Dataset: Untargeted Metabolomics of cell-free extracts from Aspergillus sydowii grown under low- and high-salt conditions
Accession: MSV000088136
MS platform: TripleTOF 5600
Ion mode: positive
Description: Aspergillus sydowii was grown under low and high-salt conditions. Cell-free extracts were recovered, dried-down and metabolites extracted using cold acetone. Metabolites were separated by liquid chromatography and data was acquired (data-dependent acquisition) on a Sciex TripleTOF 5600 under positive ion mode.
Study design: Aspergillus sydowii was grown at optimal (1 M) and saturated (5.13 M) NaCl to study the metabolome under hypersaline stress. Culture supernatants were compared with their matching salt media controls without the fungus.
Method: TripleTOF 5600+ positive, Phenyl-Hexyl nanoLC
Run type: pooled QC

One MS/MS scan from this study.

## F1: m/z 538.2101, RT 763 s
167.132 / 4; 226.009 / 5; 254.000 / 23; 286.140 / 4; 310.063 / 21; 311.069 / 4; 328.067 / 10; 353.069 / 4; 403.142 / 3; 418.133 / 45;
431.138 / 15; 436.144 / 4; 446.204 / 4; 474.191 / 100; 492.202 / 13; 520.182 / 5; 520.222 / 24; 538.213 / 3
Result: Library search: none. Tentative formulas, best first: C26H36NO9S+ (score 0.22, explains 92%).
